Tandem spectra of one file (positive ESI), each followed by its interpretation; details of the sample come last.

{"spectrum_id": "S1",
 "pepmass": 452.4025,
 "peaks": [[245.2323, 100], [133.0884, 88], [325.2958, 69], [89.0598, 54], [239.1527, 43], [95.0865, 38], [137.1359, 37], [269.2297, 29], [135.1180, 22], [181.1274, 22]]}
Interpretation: Fragments with one fitting formula: 135.1180 C10H15+, 95.0865 C7H11+, 89.0598 C4H9O2+. No formula scored well. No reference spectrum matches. tR 477 s.

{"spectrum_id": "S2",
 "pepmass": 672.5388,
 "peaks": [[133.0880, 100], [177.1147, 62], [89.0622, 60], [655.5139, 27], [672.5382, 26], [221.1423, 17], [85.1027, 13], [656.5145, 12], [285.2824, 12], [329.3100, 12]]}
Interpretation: Tentative composition C38H74NO8+. A better scan would help confirm this. tR 483 s.
Peaks:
  672.5382: C38H74NO8+ precursor
  655.5139: C38H71O8+
  285.2824: C18H37O2+
  85.1027: C6H13+

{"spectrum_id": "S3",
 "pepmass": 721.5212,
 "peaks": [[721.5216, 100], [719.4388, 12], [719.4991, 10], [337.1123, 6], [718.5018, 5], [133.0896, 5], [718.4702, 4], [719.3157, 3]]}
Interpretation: Tentative composition C40H74NaO9+. This ion alone may not settle the call. tR 483 s.

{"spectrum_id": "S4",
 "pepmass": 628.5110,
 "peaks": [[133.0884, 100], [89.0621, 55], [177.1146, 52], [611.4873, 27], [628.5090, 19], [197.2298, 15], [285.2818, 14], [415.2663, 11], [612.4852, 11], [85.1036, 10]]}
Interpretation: Neutral losses: NH3 to 611.4873. No formula scored well. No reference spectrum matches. tR 484 s.

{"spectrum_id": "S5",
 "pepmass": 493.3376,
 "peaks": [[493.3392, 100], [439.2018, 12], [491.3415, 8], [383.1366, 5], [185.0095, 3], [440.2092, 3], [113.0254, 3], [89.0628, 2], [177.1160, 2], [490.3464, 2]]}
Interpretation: Tentative composition C29H46N2NaO3+. This ion alone may not settle the call. tR 485 s.

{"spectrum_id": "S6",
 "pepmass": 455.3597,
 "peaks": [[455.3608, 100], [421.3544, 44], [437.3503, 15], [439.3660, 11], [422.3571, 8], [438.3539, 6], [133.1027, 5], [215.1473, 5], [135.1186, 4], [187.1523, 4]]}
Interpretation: Neutral losses: H2O to 437.3503. Fragments with one fitting formula: 135.1186 C10H15+. No formula scored well. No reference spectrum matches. tR 486 s.

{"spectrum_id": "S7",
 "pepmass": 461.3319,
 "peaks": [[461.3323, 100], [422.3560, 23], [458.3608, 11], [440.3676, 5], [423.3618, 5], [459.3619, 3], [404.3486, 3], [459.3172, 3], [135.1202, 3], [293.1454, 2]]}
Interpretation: No formula scored well. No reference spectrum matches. tR 486 s.

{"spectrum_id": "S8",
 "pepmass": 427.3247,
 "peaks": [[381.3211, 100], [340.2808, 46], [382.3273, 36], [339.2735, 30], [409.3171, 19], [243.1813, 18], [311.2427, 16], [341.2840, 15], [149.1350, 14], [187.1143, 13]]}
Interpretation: Tentative composition C28H43O3+. A better scan would help confirm this. tR 487 s.

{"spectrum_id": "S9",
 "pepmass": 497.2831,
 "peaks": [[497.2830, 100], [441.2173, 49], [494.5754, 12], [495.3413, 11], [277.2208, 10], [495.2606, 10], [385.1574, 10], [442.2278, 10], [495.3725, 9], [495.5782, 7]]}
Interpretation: Tentative composition C24H41N4O5S+. A better scan would help confirm this. tR 492 s.
Peaks:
  497.2830: C24H41N4O5S+ precursor
  441.2173: C20H33N4O5S+
  385.1574: C16H25N4O5S+
Structure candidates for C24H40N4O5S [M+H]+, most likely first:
  Cc1c(C)c(S(=O)(=O)NC(N)=NCCCC(N)C(=O)OC(C)(C)C)c(C)c2c1OC(C)(C)CC2 30%
  Cc1c(C)c(S(=O)(=O)NC(N)=NCCCCNC(=O)OC(C)(C)C)c(C)c2c1OC(C)(C)CC2 4%
  none of these 66%

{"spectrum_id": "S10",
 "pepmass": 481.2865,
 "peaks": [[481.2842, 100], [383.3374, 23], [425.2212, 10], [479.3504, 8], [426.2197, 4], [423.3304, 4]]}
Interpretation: Tentative composition C32H37N2O2+. A better scan would help confirm this. tR 496 s.

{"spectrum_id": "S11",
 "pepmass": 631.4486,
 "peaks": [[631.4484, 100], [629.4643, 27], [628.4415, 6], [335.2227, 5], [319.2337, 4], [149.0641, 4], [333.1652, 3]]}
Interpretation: Tentative composition C36H62NaO7+. What was isolated is the M+2 isotope of that ion. tR 504 s.

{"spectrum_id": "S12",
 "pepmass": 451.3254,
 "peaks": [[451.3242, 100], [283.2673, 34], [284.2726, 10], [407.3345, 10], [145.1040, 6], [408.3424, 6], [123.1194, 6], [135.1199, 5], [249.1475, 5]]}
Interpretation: Tentative composition C30H43O3+. A better scan would help confirm this. tR 507 s.

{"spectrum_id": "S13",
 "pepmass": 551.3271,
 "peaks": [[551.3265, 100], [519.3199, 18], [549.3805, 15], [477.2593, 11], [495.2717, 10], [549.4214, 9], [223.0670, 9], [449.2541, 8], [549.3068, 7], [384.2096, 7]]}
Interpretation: Likely formula C33H43FN2O4 ([M+H]+, ion C33H44FN2O4+). A better scan would help confirm this. tR 509 s.
Peaks:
  551.3265: C33H44FN2O4+ precursor
  519.3199: C32H43N2O4+
  495.2717: C29H36FN2O4+
  477.2593: C29H34FN2O3+
  449.2541: C29H34FO3+
  223.0670: C14H8FN2+
Structure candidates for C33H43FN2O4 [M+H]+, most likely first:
  Cc1nc2c(cc(C3CCC(C)(C)CC3)n2C)c(-c2cc(F)c3c(c2C)CCCO3)c1C(OC(C)(C)C)C(=O)O 27%
  none of these 73%

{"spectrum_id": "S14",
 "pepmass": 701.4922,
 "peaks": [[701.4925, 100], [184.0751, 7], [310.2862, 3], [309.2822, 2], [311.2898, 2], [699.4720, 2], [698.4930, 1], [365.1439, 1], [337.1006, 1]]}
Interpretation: Ranked ion formulas (unconfirmed): C42H70O6P+, score 0.09. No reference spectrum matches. tR 510 s.

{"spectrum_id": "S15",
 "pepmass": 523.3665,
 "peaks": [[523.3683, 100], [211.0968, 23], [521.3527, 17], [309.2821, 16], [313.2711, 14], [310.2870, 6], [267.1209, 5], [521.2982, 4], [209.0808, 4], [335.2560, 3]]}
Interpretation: Ranked ion formulas (unconfirmed): C30H51O7+, score 0.22. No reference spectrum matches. tR 514 s.

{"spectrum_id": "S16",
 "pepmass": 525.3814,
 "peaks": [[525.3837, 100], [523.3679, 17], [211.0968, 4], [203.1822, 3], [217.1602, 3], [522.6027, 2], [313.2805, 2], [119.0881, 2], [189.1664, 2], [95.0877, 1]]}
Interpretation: Composition C28H54NaO7+; not identified further. A better scan would help confirm this. tR 515 s.

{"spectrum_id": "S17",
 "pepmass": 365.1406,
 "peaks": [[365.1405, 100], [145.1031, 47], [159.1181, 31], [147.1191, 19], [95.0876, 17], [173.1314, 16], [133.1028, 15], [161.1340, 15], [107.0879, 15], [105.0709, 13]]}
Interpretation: Tentative composition C22H21O5+. tR 526 s.
Peaks:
  365.1405: C22H21O5+ precursor
  159.1181: C12H15+
  145.1031: C11H13+
  133.1028: C10H13+
  105.0709: C8H9+
  95.0876: C7H11+

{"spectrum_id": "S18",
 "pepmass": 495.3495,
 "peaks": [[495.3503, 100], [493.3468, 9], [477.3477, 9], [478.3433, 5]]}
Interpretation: Tentative composition C30H48NaO4+. A better scan would help confirm this. tR 527 s.

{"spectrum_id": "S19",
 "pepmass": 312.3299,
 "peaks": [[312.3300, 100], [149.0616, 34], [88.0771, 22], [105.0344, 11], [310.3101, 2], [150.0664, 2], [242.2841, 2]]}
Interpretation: Tentative composition C20H42NO+. A better scan would help confirm this. tR 534 s.

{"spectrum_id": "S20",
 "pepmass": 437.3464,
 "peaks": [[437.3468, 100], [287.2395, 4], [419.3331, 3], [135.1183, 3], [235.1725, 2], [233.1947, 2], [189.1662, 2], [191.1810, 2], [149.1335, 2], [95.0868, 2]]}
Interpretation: Composition C30H45O2+; not identified further. Likely class: Prenol lipids. A better scan would help confirm this. tR 536 s.
Peaks:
  437.3468: C30H45O2+ precursor
  419.3331: C30H43O+
  287.2395: C20H31O+
  235.1725: C15H23O2+
  191.1810: C14H23+
  189.1662: C14H21+
  149.1335: C11H17+
  135.1183: C10H15+
  95.0868: C7H11+
Structure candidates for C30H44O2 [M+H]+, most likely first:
  CC1(C)CCC2(C)CCC3(C)C(=CC(=O)C4C5(C)C=CC(=O)C(C)(C)C5CCC43C)C2C1 (in silico) 10%
  CC1CCC2(C)CCC3(C)C(=CC(=O)C4C5(C)C=CC(=O)C(C)(C)C5CCC43C)C2C1C (in silico) 8%
  CC1(C)CCC2(C)CCC3(C)C(C(=O)C=C4C5(C)C=CC(=O)C(C)(C)C5CCC43C)C2C1 3%
  none of these 79%

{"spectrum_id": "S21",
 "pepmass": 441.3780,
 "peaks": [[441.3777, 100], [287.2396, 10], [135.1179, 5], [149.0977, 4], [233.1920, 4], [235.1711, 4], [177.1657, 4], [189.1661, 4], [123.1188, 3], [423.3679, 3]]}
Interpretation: Likely 11-oxo-alpha-amyrin, CC1CCC2(C)CCC3(C)C(=CC(=O)C4C5(C)CCC(O)C(C)(C)C5CCC43C)C2C1C (C30H48O2, [M+H]+). Likely class: Prenol lipids. tR 538 s.
Peaks:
  441.3777: C30H49O2+ precursor
  423.3679: C30H47O+
  287.2396: C20H31O+
  235.1711: C15H23O2+
  233.1920: C16H25O+
  189.1661: C14H21+
  177.1657: C13H21+
  149.0977: C10H13O+
  135.1179: C10H15+
  123.1188: C9H15+
Structure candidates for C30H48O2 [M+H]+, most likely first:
  11-oxo-alpha-amyrin, CC1CCC2(C)CCC3(C)C(=CC(=O)C4C5(C)CCC(O)C(C)(C)C5CCC43C)C2C1C 73%
  11-oxo-beta-amyrin, CC1(C)CCC2(C)CCC3(C)C(=CC(=O)C4C5(C)CCC(O)C(C)(C)C5CCC43C)C2C1 16%
  none of these 11%

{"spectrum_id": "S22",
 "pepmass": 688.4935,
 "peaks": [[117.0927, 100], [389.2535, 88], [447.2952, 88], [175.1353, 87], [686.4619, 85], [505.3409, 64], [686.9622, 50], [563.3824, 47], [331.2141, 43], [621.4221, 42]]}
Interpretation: Tentative composition C37H70NO10+. This ion alone may not settle the call. tR 542 s.
Peaks:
  563.3824: C29H55O10+
  505.3409: C26H49O9+
  447.2952: C23H43O8+
  389.2535: C20H37O7+
  331.2141: C17H31O6+
  117.0927: C6H13O2+

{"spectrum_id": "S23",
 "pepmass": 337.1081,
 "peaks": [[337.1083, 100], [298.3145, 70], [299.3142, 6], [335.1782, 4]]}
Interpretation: Tentative composition C18H18NaO5+. A better scan would help confirm this. tR 544 s.

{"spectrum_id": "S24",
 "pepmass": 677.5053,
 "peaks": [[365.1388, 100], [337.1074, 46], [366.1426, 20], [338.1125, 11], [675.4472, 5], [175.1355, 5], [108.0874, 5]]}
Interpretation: Tentative composition C37H70N2NaO7+. A better scan would help confirm this. tR 546 s.

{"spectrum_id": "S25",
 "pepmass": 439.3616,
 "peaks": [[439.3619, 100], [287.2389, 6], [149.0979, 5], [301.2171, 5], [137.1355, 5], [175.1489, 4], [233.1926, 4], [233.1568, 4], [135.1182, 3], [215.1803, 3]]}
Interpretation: Likely formula C30H46O2 ([M+H]+, ion C30H47O2+). Likely class: Prenol lipids. A better scan would help confirm this. tR 549 s.
Peaks:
  439.3619: C30H47O2+ precursor
  301.2171: C20H29O2+
  287.2389: C20H31O+
  233.1926: C16H25O+
  215.1803: C16H23+
  175.1489: C13H19+
  149.0979: C10H13O+
  135.1182: C10H15+
Structure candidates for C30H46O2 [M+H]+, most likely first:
  Olean-12-ene-3,11-dione, CC1(C)CCC2(C)CCC3(C)C(=CC(=O)C4C5(C)CCC(=O)C(C)(C)C5CCC43C)C2C1 7%
  CC1CCC2(C)CCC3(C)C(=CC(=O)C4C5(C)CCC(=O)C(C)(C)C5CCC43C)C2C1C 5%
  CC1(CO)CCC2(C)CCC3(C)C(=CC(=O)C4C5(C)CC=CC(C)(C)C5CCC43C)C2C1 5%
  none of these 83%

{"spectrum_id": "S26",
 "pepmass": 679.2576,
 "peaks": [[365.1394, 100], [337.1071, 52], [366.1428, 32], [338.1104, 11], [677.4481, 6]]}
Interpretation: Ranked ion formulas (unconfirmed): C33H43O15+, score 0.35; C31H44NaO15+, score 0.13. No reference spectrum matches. tR 550 s.

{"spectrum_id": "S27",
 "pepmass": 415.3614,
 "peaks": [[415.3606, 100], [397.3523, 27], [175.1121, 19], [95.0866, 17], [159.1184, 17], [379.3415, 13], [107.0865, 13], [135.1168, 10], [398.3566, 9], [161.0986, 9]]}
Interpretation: Likely formula C28H46O2 ([M+H]+, ion C28H47O2+). A better scan would help confirm this. tR 551 s.
Peaks:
  415.3606: C28H47O2+ precursor
  175.1121: C12H15O+
  159.1184: C12H15+
  135.1168: C10H15+
  107.0865: C8H11+
  95.0866: C7H11+
Structure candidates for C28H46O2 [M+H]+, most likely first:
  CC(C)C(C)CCC(C)C1CCC2C3C(C=O)=C4CC(O)CCC4(C)C3CCC12C 21%
  C=C1C(=CC=C2CCCC3(C)C2CCC3C(C)CCC(C)C(C)C)CC(O)CC1O 20%
  CCC(CCCC1CCC2C3C(=O)C=C4CC(O)CCC4(C)C3CCC12C)C(C)C 5%
  CC(CCCC(C)(C)C)C1CCC2C3C(=O)C=C4CC(O)CCC4(C)C3CCC12C 4%
  7-Ketocampesterol, CC(C)C(C)CCC(C)C1CCC2C3C(=O)C=C4CC(O)CCC4(C)C3CCC12C 3%
  none of these 47%

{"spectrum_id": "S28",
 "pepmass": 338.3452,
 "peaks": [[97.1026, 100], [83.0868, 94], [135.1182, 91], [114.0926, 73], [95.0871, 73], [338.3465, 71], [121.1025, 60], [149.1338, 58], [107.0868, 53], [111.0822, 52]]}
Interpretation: Tentatively the lipid FA 22:1 amide (C22H43NO, [M+H]+). tR 554 s.
Peaks:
  149.1338: C11H17+
  135.1182: C10H15+
  121.1025: C9H13+
  114.0926: C6H12NO+
  111.0822: C7H11O+
  107.0868: C8H11+
  97.1026: C7H13+
  95.0871: C7H11+
  83.0868: C6H11+

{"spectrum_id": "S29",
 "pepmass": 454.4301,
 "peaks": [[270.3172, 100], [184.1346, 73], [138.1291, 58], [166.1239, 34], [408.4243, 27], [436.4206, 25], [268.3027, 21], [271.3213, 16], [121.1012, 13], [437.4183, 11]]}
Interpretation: [M+H]+ of C28H55NO3; a weak lead is 10-(octadecylamino)-10-oxodecanoic acid, CCCCCCCCCCCCCCCCCCNC(=O)CCCCCCCCC(=O)O or something close to it. Likely class: Fatty Acyls. A better scan would help confirm this. tR 554 s.
Peaks:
  436.4206: C28H54NO2+
  408.4243: C27H54NO+
  270.3172: C18H40N+
  268.3027: C18H38N+
  184.1346: C10H18NO2+
  166.1239: C10H16NO+
  138.1291: C9H16N+
  121.1012: C9H13+
Structure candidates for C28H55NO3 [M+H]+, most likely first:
  10-(octadecylamino)-10-oxodecanoic acid, CCCCCCCCCCCCCCCCCCNC(=O)CCCCCCCCC(=O)O 60%
  none of these 40%

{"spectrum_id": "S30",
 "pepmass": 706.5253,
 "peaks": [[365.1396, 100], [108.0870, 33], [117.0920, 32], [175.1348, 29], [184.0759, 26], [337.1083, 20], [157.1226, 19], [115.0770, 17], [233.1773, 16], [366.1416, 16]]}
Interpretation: No formula scored well. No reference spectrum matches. tR 556 s.

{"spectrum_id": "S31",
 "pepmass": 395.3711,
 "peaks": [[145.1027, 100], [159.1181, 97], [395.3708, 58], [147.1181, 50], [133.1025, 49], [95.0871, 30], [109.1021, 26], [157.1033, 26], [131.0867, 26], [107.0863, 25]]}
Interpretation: Likely formula C29H50O2 ([M+H-2H2O]+, ion C29H47+). Likely class: Steroids and steroid derivatives. tR 557 s.
Peaks:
  395.3708: C29H47+ precursor
  159.1181: C12H15+
  157.1033: C12H13+
  147.1181: C11H15+
  145.1027: C11H13+
  133.1025: C10H13+
  131.0867: C10H11+
  109.1021: C8H13+
  107.0863: C8H11+
  95.0871: C7H11+

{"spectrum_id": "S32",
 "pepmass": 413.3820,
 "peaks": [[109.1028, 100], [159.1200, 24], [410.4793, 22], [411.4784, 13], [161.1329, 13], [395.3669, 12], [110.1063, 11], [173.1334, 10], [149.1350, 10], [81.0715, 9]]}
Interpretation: Composition C29H49O+; not identified further. Likely class: Steroids and steroid derivatives. A better scan would help confirm this. tR 558 s.
Peaks:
  395.3669: C29H47+
  173.1334: C13H17+
  161.1329: C12H17+
  109.1028: C8H13+
  81.0715: C6H9+

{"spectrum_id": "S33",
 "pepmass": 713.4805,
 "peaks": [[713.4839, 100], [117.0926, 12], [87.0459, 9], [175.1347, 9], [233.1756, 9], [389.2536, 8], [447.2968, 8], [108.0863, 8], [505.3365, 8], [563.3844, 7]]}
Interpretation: Fragments with one fitting formula: 87.0459 C4H7O2+. No formula scored well. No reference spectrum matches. tR 565 s.

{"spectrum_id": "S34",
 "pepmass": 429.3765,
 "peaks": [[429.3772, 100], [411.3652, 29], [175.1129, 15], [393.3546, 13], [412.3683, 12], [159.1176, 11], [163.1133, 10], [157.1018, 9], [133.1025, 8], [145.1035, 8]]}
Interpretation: [M+H]+ of C29H48O2; a weak lead is CCC(CCC(C)C1CCC2C3C(=O)C=C4CC(O)CCC4(C)C3CCC12C)C(C)C or something close to it. Likely class: Steroids and steroid derivatives. tR 565 s.
Peaks:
  429.3772: C29H49O2+ precursor
  411.3652: C29H47O+
  393.3546: C29H45+
  175.1129: C12H15O+
  163.1133: C11H15O+
  159.1176: C12H15+
  157.1018: C12H13+
  133.1025: C10H13+
Structure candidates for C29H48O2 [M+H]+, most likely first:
  CCC(CCC(C)C1CCC2C3C(=O)C=C4CC(O)CCC4(C)C3CCC12C)C(C)C 35%
  CCC(CCC(C)C1CCC2C3C(C=O)=C4CC(O)CCC4(C)C3CCC12C)C(C)C 7%
  Stigmastane-3,6-dione, CCC(CCC(C)C1CCC2C3CC(=O)C4CC(=O)CCC4(C)C3CCC12C)C(C)C 5%
  none of these 53%

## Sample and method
Sample origin: Homo sapiens
Acquired on: maXis
Preparation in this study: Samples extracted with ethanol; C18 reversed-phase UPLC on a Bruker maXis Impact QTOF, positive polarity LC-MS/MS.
Clinical group: healthy late preterm infant
Method: C18 RP-UPLC maXis Impact positive mode
Material: oral cavity swab
